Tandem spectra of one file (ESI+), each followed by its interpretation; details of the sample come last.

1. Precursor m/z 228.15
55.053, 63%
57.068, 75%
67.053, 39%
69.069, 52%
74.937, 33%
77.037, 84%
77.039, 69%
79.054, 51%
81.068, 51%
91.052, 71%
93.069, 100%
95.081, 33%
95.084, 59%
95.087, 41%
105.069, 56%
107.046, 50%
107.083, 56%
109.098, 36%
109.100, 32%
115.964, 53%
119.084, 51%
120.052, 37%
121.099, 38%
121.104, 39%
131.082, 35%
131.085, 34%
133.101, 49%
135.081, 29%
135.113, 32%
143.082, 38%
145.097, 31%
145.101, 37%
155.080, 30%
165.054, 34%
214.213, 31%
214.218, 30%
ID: Small ions: 135.113 C5H15N2O2+, 131.085 C10H11+. It comes off at 1798 s.

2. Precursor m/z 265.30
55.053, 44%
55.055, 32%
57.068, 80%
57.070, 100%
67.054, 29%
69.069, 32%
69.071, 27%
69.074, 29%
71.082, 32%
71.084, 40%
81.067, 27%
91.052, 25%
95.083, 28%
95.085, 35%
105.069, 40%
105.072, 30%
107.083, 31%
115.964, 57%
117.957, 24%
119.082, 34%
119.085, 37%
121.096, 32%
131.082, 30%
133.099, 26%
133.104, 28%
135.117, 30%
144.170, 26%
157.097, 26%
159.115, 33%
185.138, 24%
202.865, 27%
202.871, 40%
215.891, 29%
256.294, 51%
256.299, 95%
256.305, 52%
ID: Small ions: 57.070 C4H9+. It comes off at 1798 s.

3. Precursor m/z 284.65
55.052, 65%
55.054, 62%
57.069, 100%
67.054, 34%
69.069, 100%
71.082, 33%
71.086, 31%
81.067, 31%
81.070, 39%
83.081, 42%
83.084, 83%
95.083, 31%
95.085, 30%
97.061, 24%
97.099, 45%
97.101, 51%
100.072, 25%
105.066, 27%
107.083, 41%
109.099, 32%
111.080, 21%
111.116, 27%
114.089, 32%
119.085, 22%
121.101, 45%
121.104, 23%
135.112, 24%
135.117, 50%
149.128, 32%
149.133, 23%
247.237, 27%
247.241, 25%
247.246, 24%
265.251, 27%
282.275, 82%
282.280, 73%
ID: Small ions: 81.070 C6H9+, 71.086 C5H11+, 55.054 C4H7+. It comes off at 1798 s.

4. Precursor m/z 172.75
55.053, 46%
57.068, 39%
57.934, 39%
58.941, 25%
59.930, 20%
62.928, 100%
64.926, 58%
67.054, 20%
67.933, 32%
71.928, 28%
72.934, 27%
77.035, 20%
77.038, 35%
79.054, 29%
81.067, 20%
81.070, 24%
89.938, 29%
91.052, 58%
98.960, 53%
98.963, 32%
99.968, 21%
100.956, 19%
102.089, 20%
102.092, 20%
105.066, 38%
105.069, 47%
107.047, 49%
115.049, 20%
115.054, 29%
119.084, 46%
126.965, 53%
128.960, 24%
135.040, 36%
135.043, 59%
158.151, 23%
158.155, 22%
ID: No annotation. It comes off at 1799 s.

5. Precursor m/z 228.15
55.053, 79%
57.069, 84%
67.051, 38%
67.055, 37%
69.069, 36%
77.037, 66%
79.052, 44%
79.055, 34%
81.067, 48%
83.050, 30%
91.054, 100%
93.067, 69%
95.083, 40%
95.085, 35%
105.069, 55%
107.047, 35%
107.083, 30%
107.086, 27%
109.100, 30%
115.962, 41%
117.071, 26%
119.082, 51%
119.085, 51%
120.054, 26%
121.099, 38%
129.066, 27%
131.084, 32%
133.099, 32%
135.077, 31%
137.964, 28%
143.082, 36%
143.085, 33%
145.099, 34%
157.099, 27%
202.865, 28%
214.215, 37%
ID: Small ions: 95.085 C7H11+. It comes off at 1799 s.

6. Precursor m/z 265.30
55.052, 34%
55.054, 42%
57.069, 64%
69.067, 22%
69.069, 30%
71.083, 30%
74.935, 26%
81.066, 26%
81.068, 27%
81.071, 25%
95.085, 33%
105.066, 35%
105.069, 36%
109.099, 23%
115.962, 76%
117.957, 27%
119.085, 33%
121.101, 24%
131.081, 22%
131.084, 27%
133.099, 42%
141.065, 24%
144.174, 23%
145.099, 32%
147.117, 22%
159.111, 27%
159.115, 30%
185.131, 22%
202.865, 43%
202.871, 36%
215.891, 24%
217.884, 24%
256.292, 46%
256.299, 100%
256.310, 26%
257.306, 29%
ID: Small ions: 55.054 C4H7+. It comes off at 1799 s.

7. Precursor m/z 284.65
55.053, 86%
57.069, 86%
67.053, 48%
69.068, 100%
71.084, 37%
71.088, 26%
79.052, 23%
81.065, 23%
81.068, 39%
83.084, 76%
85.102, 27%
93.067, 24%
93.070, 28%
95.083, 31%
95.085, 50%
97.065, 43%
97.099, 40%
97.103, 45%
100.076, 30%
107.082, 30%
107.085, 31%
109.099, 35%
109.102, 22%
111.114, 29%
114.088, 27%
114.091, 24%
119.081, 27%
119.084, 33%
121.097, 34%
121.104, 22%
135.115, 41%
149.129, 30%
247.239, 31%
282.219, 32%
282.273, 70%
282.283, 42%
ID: Unknown. It comes off at 1799 s.

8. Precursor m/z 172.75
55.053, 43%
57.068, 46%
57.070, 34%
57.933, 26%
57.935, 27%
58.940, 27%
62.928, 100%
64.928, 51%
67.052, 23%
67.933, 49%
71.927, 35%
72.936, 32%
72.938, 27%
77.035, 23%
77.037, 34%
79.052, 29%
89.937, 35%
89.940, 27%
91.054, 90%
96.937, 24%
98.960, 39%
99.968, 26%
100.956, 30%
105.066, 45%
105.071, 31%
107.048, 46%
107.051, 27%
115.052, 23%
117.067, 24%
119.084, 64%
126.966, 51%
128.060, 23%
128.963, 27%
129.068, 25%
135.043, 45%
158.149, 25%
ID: No confident match or formula. It comes off at 1799 s.

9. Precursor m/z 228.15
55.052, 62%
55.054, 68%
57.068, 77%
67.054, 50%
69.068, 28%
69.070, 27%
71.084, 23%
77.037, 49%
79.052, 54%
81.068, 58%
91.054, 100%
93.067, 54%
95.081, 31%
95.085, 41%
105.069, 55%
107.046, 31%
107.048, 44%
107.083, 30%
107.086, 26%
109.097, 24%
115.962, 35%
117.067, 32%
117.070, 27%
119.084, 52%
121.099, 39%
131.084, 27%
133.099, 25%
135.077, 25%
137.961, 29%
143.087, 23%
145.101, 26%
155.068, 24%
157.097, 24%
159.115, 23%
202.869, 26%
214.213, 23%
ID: Small ions: 117.070 C9H9+, 95.085 C7H11+, 69.070 C5H9+, 55.054 C4H7+. It comes off at 1799 s.

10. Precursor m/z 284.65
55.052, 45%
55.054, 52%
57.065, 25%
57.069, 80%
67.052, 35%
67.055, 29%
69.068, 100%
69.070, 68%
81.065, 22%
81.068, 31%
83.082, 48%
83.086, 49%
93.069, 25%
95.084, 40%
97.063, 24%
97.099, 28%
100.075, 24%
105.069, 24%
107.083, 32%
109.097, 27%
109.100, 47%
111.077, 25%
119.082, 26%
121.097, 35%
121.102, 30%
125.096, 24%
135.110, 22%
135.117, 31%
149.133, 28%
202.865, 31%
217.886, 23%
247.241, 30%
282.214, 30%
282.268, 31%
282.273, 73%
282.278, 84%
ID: Small ions: 83.086 C6H11+, 69.070 C5H9+, 55.054 C4H7+. It comes off at 1799 s.

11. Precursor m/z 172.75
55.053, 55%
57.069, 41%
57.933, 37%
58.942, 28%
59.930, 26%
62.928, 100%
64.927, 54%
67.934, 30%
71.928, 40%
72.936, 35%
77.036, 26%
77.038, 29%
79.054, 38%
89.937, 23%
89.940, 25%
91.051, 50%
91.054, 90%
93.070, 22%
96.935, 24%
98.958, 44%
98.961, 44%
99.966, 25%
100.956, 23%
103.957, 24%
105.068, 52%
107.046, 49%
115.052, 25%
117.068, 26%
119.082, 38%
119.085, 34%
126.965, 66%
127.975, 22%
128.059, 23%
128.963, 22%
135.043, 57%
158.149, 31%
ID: No confident match or formula. It comes off at 1800 s.

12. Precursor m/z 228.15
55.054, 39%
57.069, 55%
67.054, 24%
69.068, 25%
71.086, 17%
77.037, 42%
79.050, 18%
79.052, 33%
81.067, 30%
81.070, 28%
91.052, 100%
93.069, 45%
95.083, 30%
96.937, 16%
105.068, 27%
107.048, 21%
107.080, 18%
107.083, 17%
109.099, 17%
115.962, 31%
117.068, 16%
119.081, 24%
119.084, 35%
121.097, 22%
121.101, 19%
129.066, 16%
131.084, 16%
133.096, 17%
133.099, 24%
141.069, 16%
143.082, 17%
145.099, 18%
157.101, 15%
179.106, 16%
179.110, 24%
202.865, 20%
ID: Small ions: 121.097 C4H13N2O2+, 81.070 C6H9+, 71.086 C5H11+, 55.054 C4H7+. It comes off at 1800 s.

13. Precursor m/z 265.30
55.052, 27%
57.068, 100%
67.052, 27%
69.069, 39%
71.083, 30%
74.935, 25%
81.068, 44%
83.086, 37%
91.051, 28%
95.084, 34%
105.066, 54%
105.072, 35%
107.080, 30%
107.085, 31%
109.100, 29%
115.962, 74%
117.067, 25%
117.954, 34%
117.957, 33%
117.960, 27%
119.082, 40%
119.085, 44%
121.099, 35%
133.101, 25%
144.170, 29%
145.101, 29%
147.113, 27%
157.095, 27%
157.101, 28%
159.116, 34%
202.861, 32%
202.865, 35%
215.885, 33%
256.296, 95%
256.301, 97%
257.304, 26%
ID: Not annotated. It comes off at 1800 s.

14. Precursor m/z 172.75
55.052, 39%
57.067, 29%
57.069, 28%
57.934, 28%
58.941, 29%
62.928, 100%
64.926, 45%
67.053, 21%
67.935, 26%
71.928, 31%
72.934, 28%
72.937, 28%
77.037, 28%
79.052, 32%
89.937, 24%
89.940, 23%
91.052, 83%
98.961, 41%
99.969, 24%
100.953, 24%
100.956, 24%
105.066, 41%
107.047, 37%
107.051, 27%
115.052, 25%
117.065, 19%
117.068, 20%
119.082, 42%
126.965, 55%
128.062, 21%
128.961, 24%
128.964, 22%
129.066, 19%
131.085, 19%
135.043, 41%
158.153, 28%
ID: Unassigned. It comes off at 1801 s.

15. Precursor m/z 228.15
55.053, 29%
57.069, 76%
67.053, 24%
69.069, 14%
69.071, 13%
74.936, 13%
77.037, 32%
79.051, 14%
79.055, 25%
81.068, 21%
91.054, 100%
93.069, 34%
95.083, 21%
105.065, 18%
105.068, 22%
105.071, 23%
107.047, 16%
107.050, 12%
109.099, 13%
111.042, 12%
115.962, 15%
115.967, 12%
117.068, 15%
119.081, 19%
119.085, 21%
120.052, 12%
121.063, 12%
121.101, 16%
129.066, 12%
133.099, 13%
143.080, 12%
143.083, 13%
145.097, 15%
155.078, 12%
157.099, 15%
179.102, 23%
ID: Small ions: 119.085 C9H11+. It comes off at 1801 s.

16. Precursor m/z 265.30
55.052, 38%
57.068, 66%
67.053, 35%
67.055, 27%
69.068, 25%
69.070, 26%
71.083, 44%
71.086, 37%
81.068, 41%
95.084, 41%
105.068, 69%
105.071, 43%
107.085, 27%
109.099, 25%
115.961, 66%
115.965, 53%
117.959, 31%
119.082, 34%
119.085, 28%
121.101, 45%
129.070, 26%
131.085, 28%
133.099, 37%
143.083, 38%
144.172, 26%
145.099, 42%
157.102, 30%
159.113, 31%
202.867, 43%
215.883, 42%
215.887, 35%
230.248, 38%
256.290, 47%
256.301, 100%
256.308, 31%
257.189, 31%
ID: No confident match or formula. It comes off at 1801 s.

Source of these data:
Study organism: Water
This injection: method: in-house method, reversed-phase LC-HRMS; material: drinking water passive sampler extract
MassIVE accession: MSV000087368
